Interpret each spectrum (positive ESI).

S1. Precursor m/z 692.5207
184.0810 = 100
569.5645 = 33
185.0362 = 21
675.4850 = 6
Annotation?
Best ion formula, uncertain: C37H75NO8P+. A better scan would help confirm this. RT 49.2 min.

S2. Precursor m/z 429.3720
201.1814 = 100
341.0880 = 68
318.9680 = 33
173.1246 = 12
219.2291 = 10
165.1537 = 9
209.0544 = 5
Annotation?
Best ion formula, uncertain: C27H50NaO2+. This ion alone may not settle the call. Much of the strong signal is not assigned to this ion. RT 49.2 min.

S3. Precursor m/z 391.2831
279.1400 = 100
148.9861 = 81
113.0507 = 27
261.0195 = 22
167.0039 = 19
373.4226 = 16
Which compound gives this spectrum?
Best ion formula, uncertain: C24H39O4+. A better scan would help confirm this. Much of the strong signal is not assigned to this ion. RT 49.3 min.

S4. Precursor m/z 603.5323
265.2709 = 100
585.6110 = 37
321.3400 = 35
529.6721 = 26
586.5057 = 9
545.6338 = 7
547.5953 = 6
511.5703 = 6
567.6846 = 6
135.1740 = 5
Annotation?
Best ion formula, uncertain: C39H71O4+. A better scan would help confirm this. RT 49.5 min.

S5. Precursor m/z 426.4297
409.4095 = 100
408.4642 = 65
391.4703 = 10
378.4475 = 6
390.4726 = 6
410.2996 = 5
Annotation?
Best ion formula, uncertain: C27H56NO2+. A better scan would help confirm this. RT 49.5 min.

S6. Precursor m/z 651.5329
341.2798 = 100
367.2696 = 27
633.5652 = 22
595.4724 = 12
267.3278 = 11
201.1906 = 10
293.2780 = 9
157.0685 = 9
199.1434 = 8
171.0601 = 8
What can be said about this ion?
Composition C43H71O4+; not identified further. A better scan would help confirm this. Much of the strong signal is not assigned to this ion. RT 49.6 min.

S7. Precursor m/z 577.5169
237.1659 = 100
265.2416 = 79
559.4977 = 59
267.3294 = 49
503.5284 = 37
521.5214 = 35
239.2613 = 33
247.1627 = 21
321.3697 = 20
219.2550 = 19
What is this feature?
Composition C37H69O4+; not identified further. A better scan would help confirm this. RT 49.7 min.

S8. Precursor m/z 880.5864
184.0127 = 100
287.0386 = 52 = C11H11O9+
625.5736 = 41
862.7050 = 33
793.5903 = 26
863.5724 = 12 = C45H84O13P+
552.4258 = 11 = C32H58NO6+
283.2553 = 10
794.6373 = 10
821.6993 = 9
What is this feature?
Likely the lipid PI 36:2 (C45H83O13P, [M+NH4]+). This ion alone may not settle the call. Estimated probability 0.75. RT 49.7 min.

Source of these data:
Source: Homo sapiens
MS platform: LTQ Orbitrap Velos
Study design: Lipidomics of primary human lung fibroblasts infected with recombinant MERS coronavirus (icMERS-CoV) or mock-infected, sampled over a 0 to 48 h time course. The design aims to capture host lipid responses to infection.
Material: primary lung fibroblasts
Time: 24 h
Method: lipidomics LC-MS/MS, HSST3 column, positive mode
Treatment: mock infection (control)
Project: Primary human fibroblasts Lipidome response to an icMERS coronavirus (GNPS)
